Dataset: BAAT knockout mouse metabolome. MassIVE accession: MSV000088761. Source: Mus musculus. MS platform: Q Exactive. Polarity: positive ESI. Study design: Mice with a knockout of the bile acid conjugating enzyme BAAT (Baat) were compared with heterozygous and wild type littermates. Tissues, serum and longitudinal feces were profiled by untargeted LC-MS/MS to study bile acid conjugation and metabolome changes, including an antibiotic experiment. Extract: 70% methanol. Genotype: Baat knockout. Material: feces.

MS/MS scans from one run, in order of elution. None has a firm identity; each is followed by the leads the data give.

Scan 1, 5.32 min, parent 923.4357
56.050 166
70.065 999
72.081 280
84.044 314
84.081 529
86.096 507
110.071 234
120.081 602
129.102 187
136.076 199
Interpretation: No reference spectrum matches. No formula scored well. Small ions: 136.076 C8H10NO+, 110.071 C5H8N3+, 86.096 C5H12N+, 84.081 C5H10N+, 84.044 C4H6NO+, 72.081 C4H10N+, 70.065 C4H8N+, 56.050 C3H6N+. Possible markers: 136.076 (tyrosine immonium), 110.071 (histidine immonium), 86.096 (leucine or isoleucine immonium).

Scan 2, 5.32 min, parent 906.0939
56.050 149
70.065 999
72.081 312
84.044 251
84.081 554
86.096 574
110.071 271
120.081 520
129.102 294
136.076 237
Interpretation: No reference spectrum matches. No formula scored well. Small ions: 136.076 C8H10NO+, 110.071 C5H8N3+, 86.096 C5H12N+, 84.081 C5H10N+, 84.044 C4H6NO+, 72.081 C4H10N+, 70.065 C4H8N+, 56.050 C3H6N+. Possible markers: 136.076 (tyrosine immonium), 110.071 (histidine immonium), 86.096 (leucine or isoleucine immonium).

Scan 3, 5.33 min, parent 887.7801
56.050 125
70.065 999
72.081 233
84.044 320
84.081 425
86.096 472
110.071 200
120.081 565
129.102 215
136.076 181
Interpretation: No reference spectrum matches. No formula scored well. Small ions: 136.076 C8H10NO+, 110.071 C5H8N3+, 86.096 C5H12N+, 84.081 C5H10N+, 84.044 C4H6NO+, 72.081 C4H10N+, 70.065 C4H8N+, 56.050 C3H6N+. Possible markers: 136.076 (tyrosine immonium), 110.071 (histidine immonium), 86.096 (leucine or isoleucine immonium).

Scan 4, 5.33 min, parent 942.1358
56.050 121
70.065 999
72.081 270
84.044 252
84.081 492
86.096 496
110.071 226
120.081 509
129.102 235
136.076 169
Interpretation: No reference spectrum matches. No formula scored well. Small ions: 136.076 C8H10NO+, 110.071 C5H8N3+, 86.096 C5H12N+, 84.081 C5H10N+, 84.044 C4H6NO+, 72.081 C4H10N+, 70.065 C4H8N+, 56.050 C3H6N+. Possible markers: 136.076 (tyrosine immonium), 110.071 (histidine immonium), 86.096 (leucine or isoleucine immonium).

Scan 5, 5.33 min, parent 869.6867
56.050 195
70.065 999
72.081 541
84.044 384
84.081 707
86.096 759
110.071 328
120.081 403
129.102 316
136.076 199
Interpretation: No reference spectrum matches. No formula scored well. Small ions: 136.076 C8H10NO+, 110.071 C5H8N3+, 86.096 C5H12N+, 84.081 C5H10N+, 84.044 C4H6NO+, 72.081 C4H10N+, 70.065 C4H8N+, 56.050 C3H6N+. Possible markers: 136.076 (tyrosine immonium), 110.071 (histidine immonium), 86.096 (leucine or isoleucine immonium).

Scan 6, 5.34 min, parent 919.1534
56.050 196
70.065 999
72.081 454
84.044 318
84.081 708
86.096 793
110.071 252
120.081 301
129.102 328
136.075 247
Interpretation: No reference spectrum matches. No formula scored well. Small ions: 136.075 C8H10NO+, 110.071 C5H8N3+, 86.096 C5H12N+, 84.081 C5H10N+, 84.044 C4H6NO+, 72.081 C4H10N+, 70.065 C4H8N+, 56.050 C3H6N+. Possible markers: 136.075 (tyrosine immonium), 110.071 (histidine immonium), 86.096 (leucine or isoleucine immonium).

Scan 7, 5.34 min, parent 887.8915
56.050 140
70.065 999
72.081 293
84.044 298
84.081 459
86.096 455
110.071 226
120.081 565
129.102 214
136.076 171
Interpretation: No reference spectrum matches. No formula scored well. Small ions: 136.076 C8H10NO+, 110.071 C5H8N3+, 86.096 C5H12N+, 84.081 C5H10N+, 84.044 C4H6NO+, 72.081 C4H10N+, 70.065 C4H8N+, 56.050 C3H6N+. Possible markers: 136.076 (tyrosine immonium), 110.071 (histidine immonium), 86.096 (leucine or isoleucine immonium).

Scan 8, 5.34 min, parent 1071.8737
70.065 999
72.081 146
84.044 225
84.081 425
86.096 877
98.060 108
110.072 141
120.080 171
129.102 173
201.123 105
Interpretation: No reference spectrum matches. No formula scored well. Small ions: 98.060 C5H8NO+, 86.096 C5H12N+, 84.081 C5H10N+, 84.044 C4H6NO+, 72.081 C4H10N+, 70.065 C4H8N+. Possible markers: 86.096 (leucine or isoleucine immonium), 84.081 (lysine or pipecolate immonium), 84.044 (glutamate or glutamine fragment).
